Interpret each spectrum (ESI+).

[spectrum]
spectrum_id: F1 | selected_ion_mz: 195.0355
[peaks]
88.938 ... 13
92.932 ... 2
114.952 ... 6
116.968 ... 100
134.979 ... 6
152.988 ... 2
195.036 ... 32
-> Reads as inorganic or metal-containing ion. Estimated probability 0.80. Retention 11.6 min.

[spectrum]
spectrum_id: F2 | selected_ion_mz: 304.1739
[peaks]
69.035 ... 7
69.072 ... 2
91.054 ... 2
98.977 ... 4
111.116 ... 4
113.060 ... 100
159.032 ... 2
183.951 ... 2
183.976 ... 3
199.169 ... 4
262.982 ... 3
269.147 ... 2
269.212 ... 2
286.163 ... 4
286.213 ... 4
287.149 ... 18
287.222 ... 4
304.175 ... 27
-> Losses from the precursor: NH3 to 287.149. Tentative formulas, best first: C14H26NO6+ (48% of fragment height). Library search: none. Retention 16.4 min.

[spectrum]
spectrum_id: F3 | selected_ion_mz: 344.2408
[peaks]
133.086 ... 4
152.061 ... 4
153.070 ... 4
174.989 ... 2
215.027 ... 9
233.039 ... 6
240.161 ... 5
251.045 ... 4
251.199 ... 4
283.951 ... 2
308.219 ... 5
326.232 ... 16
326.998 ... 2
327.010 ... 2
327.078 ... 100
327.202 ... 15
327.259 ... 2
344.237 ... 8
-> Losses from the precursor: H2O to 326.232. Best ion formula, uncertain: C18H34NO5+. This spectrum alone may not be enough to confirm it. Much of the strong signal is not assigned to this ion. Retention 11.3 min.

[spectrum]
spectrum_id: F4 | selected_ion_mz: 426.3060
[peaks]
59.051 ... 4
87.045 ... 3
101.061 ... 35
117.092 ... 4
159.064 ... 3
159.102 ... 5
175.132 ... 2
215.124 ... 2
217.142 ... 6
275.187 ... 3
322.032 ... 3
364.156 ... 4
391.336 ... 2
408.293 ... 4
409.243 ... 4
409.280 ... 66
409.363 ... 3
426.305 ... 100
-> Losses from the precursor: NH3 to 409.280. Best ion formula, uncertain: C20H44NO8+. Estimated probability 0.57. Retention 11.4 min.
Candidates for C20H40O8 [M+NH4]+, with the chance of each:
- CC(=O)OCC(C)OCC(C)OCC(C)OCC(C)OCC(C)OCC(C)O (in silico) (11%)
- something else (89%)

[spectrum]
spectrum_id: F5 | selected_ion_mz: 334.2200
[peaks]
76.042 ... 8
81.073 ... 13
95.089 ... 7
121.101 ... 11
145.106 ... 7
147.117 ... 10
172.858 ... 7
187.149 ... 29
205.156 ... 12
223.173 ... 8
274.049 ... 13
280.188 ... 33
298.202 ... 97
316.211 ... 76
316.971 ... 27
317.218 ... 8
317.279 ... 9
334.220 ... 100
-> Losses from the precursor: H2O to 316.211, 3 H2O to 280.188. Small ions: 147.117 C11H15+. Tentative formulas, best first: C16H32NO6+ (49% of fragment height). The first would be C16H31NO6 as [M+H]+. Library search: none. Retention 11.7 min.

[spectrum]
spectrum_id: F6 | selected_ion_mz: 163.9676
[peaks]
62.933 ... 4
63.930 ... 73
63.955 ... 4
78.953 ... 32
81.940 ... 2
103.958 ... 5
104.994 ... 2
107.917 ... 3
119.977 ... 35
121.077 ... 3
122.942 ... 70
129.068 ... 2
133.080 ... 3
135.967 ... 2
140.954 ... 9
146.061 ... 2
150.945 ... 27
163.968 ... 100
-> Reads as inorganic or metal-containing ion. Estimated probability 0.80. Retention 11.5 min.

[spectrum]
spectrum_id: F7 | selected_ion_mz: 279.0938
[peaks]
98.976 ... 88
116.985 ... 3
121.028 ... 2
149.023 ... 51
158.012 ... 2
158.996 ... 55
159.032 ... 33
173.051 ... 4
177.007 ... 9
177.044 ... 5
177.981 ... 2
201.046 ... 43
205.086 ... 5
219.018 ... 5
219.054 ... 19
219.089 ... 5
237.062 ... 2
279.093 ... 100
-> Losses from the precursor: C6H6 to 201.046. Ion formula C18H16OP+; adduct and structure open. Much of the strong signal is not assigned to this ion. Retention 13.2 min.

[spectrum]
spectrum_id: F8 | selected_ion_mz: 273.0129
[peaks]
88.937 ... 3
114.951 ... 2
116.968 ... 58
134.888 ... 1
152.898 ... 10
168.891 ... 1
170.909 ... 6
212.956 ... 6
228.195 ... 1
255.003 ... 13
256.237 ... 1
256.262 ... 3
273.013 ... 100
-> Reads as inorganic or metal-containing ion. Estimated probability 0.80. Retention 17.9 min.

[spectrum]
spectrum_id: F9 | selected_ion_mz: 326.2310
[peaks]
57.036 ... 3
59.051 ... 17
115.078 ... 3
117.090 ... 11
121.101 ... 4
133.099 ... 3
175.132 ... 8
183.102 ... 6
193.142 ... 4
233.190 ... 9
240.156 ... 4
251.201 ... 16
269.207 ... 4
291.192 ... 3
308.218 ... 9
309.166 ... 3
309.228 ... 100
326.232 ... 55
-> Losses from the precursor: C2H5NO2 to 251.201. Best ion formula, uncertain: C18H32NO4+. This scan alone may not settle the call. Estimated probability 0.74. Retention 11.6 min.

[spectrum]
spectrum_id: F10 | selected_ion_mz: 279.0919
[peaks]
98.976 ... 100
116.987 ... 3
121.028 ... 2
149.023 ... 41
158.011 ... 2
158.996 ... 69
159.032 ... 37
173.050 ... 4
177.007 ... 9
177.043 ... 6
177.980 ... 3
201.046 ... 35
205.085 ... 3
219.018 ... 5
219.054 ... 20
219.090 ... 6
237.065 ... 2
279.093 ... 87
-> Reads as metal adduct ion. Estimated probability 0.56. Retention 16.8 min.

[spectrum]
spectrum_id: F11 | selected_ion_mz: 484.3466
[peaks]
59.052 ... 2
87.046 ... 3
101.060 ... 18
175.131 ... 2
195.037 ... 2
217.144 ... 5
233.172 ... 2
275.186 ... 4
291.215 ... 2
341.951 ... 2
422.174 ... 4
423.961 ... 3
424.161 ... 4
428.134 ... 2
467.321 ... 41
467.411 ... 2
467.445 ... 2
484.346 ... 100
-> Losses from the precursor: NH3 to 467.321. Formula: undetermined. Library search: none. Retention 13.2 min.

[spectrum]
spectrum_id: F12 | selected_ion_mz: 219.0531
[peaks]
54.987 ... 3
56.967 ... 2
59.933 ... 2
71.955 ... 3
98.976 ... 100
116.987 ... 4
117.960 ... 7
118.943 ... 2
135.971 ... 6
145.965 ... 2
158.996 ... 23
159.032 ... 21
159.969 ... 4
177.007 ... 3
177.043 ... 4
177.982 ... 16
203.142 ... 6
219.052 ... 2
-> Reads as metal adduct ion. Estimated probability 0.60. Retention 11.4 min.

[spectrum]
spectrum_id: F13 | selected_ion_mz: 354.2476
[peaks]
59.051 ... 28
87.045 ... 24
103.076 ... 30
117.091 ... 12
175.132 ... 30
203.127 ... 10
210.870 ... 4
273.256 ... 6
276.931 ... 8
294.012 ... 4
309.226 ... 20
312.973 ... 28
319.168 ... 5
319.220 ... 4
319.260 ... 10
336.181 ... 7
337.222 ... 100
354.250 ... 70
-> Losses from the precursor: NH3 to 337.222, CH3NO to 309.226. Small ions: 87.045 C4H7O2+. Tentative formulas, best first: C16H36NO7+ (46% of fragment height). The first would be C16H32O7 as [M+NH4]+. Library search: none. Retention 12.7 min.

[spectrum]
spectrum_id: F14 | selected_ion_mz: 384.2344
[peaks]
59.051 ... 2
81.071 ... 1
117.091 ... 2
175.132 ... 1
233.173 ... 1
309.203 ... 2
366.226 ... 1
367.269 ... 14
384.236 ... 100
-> Losses from the precursor: C2H5NO2 to 309.203. Ion formula C18H35NNaO6+; adduct and structure open. Another ion of the same compound would help confirm this. Retention 11.6 min.

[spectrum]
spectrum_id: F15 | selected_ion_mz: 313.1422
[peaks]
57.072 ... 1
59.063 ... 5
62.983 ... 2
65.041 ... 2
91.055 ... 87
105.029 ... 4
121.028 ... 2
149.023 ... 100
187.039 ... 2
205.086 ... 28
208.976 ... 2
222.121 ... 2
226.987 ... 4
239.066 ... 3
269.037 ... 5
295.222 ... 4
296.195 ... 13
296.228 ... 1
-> [M+H]+ of C19H20O4; probably Benzyl butyl phthalate, CCCCOC(=O)c1ccccc1C(=O)OCc1ccccc1 or a near isomer. Likely class: Benzene and substituted derivatives. Estimated probability 0.80. Retention 12.0 min.
Candidates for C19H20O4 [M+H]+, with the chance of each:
- Benzyl butyl phthalate, CCCCOC(=O)c1ccccc1C(=O)OCc1ccccc1 (44%)
- something else (56%)

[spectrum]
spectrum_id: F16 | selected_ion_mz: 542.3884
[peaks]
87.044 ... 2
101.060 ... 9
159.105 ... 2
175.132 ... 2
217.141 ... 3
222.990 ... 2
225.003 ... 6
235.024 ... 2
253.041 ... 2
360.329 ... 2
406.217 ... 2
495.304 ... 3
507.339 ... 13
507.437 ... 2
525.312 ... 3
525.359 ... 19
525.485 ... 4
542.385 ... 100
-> Small ions: 87.044 C4H7O2+. Formula: undetermined. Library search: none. Retention 11.5 min.

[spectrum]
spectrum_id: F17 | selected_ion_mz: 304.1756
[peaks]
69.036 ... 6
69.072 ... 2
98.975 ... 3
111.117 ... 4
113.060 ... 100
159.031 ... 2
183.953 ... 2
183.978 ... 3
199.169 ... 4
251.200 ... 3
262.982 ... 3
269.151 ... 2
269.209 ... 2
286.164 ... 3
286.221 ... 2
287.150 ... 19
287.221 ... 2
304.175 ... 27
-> Losses from the precursor: NH3 to 287.150. Best ion formula, uncertain: C14H26NO6+. This spectrum alone may not be enough to confirm it. Estimated probability 0.64. Retention 14.5 min.

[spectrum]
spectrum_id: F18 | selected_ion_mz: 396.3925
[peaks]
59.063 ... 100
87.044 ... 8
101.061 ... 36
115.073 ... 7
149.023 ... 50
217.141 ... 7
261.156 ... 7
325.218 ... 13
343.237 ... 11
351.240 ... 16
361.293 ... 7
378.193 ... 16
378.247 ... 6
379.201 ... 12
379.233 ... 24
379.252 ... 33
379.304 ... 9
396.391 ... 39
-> Small ions: 101.061 C5H9O2+, 87.044 C4H7O2+. Formula: undetermined. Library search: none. Retention 11.3 min.

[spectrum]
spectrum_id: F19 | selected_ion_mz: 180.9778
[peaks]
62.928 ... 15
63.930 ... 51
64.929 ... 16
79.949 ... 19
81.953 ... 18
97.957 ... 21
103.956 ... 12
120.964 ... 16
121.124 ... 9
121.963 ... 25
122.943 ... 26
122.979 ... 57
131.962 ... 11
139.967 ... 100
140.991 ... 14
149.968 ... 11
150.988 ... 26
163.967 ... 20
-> Reads as inorganic or metal-containing ion. Estimated probability 0.80. Retention 11.6 min.

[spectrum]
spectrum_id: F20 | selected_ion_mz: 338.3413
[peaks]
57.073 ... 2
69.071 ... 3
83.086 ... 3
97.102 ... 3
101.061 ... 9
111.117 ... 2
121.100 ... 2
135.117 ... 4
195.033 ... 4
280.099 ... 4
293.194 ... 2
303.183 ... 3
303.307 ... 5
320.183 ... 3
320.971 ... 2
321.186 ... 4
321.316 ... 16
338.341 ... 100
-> Losses from the precursor: NH3 to 321.316, H2O + NH3 to 303.307. Likely the lipid FA 22:1 amide (C22H43NO, [M+H]+). Estimated probability 0.76. Retention 11.5 min.

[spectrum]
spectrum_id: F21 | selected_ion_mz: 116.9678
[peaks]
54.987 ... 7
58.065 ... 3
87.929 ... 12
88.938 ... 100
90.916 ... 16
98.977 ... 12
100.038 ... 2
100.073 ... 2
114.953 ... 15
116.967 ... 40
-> Reads as inorganic or metal-containing ion. Estimated probability 0.80. Retention 11.6 min.

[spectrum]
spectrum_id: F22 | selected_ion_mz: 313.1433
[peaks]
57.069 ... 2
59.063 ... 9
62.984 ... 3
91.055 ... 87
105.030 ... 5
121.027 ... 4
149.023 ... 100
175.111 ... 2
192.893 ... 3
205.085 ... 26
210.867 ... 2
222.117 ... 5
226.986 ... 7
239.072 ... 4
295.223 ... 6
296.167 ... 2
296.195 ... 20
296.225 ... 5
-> Small ions: 91.055 C7H7+. Often a marker: 91.055 (benzyl or tropylium); isomers are possible. Tentative formulas, best first: C19H21O4+ (50% of fragment height). The first would be C19H20O4 as [M+H]+. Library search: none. Retention 11.6 min.

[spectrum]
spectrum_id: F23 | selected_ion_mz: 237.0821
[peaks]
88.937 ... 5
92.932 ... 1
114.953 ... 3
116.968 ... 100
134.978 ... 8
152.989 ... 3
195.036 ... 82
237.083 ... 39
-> Reads as calcium adduct ion (CaC8H21O3S+). Estimated probability 0.93. Retention 11.7 min.

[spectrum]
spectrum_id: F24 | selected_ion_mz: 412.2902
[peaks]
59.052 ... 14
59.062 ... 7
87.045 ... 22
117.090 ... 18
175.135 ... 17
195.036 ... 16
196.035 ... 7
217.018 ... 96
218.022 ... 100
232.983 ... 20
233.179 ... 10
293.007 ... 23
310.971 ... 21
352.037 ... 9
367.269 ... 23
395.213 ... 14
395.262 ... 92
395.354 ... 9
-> Losses from the precursor: CH3NO to 367.269. Small ions: 87.045 C4H7O2+. Formula: undetermined. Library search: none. Retention 11.7 min.

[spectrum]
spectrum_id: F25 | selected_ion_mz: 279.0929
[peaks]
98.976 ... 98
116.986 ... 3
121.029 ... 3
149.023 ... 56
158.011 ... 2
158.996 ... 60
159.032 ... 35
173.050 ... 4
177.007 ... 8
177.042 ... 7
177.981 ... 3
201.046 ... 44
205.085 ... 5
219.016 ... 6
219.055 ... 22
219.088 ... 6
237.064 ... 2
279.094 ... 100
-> Losses from the precursor: C6H6 to 201.046. Ion formula C18H16OP+; adduct and structure open. Much of the strong signal is not assigned to this ion. Retention 11.4 min.

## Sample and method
Species: Homo sapiens
Study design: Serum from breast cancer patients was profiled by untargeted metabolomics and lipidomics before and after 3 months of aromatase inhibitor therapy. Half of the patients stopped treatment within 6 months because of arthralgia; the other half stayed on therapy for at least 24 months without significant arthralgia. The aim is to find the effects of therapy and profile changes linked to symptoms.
Run type: standard
Material: lipid standards
Method: positive mode
Dataset: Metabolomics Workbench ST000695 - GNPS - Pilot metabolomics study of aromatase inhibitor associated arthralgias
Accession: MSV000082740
